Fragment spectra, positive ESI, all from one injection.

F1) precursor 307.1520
109.0632 | 2% "C5H10NaO+"; 109.1015 | 14% "C8H13+"; 110.1049 | 4%; 119.0856 | 3% "C9H11+"; 135.0824 | 2%; 145.1005 | 5% "C11H13+"; 147.1184 | 2%; 153.0919 | 3% "C9H13O2+"; 155.0928 | 3%; 169.1047 | 2%; 189.0929 | 3%; 189.1247 | 3% "C11H18NaO+"; 211.1105 | 3%; 227.1431 | 2%; 240.0992 | 3%; 245.1519 | 5% "C14H22NaO2+"; 246.1556 | 3%; 257.1262 | 3%; 261.1157 | 3%; 289.1786 | 2%; 305.1746 | 4%; 307.1507 | 100% "C15H24NaO5+ (precursor)"
Annotation: Likely formula C15H24O5 ([M+Na]+, ion C15H24NaO5+). Observed at 184 s.
Chance of each structure for C15H24O5 [M+Na]+: Dihydroartemisinin, CC1CCC2C(C)C(O)OC3OC4(C)CCC1C32OO4 (18%) | Acaciicolide C, CC1(C)CCC(=O)C2(C)OC3(O)CC12CCC3(O)CO (3%) | other (79%)

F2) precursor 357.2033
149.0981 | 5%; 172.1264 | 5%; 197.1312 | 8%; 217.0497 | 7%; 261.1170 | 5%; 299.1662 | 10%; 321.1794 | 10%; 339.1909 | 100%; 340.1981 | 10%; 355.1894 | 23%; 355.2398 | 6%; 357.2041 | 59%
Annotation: Neutral losses: H2O to 339.1909. Ranked ion formulas (unconfirmed): C17H29N2O6+ 0.35. Observed at 191 s.

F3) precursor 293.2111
95.0872 | 9%; 107.0850 | 9% "C8H11+"; 123.0822 | 11%; 123.1179 | 10% "C9H15+"; 131.0839 | 13%; 135.0809 | 13% "C9H11O+"; 135.1184 | 9%; 137.0973 | 12%; 145.1007 | 13% "C11H13+"; 147.1214 | 10%; 149.0936 | 16%; 159.1155 | 12%; 161.1301 | 12%; 163.1121 | 25% "C11H15O+"; 164.1159 | 9%; 214.1189 | 11%; 215.1216 | 11%; 247.2048 | 17% "C17H27O+"; 273.1444 | 10%; 275.2003 | 100% "C18H27O2+"; 276.2011 | 29%; 293.2100 | 33% "C18H29O3+ (precursor)"
Annotation: Likely formula C18H28O3 ([M+H]+, ion C18H29O3+). Observed at 191 s.

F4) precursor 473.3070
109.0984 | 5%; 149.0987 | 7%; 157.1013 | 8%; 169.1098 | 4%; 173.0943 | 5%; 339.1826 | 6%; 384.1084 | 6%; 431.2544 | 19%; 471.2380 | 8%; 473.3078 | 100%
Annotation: Ion formula probably C23H46NaO8+. This ion alone may not settle the call. Observed at 207 s.

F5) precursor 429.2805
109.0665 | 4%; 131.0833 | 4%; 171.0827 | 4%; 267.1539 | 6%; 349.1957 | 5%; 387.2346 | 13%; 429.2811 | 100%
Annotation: Ion formula probably C21H42NaO7+. This ion alone may not settle the call. Observed at 209 s.

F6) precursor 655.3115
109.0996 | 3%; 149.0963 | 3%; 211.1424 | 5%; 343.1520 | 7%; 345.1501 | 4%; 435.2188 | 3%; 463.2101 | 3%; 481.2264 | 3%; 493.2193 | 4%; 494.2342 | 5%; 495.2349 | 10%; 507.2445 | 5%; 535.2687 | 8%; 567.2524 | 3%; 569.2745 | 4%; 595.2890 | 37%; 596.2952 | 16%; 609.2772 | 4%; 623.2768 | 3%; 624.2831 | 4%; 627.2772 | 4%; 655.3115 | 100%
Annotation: Neutral losses: C2H4 to 627.2772, C2H4O2 to 595.2890. Observed at 368 s.

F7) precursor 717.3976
135.0811 | 100% "C9H11O+"; 136.0841 | 10%; 144.0889 | 5%; 147.0780 | 10%; 173.0991 | 14%; 209.1169 | 34% "C12H17O3+"; 210.1224 | 9%; 265.1814 | 12% "C16H25O3+"; 325.1802 | 17% "C21H25O3+"; 326.1849 | 7%; 427.2422 | 9%; 493.2569 | 66% "C30H37O6+"; 493.3353 | 10%; 494.2622 | 24%; 495.2666 | 6%; 549.3252 | 23%; 550.3163 | 15% "C30H46O9+•"; 714.4026 | 7%
Annotation: Ion formula probably C43H57O9+. Observed at 392 s.

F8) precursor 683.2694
518.1891 | 4%; 524.2283 | 6%; 533.2062 | 3%; 535.1955 | 5%; 538.2441 | 4%; 539.2266 | 4%; 553.2410 | 13%; 554.2482 | 12%; 555.2455 | 5%; 565.2426 | 10%; 566.2432 | 4%; 567.2289 | 19% "C28H36N2NaO9+"; 568.2214 | 14%; 569.2309 | 4%; 582.2437 | 28%; 582.3284 | 6%; 583.2524 | 8%; 683.2700 | 100% "C35H40N4NaO9+ (precursor)"
Annotation: Ion formula probably C35H40N4NaO9+. Observed at 398 s.

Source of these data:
Source: Cyanobacteria
MS platform: maXis
Study design: A library of fractions from cyanobacterial collections was profiled by LC-MS/MS for natural product discovery on plates 32, 33 and 34. Runs are fractions of different collections plus solvent blanks; no experimental groups are compared.
Title: Cyanobacteria Plate 32 33 34
MassIVE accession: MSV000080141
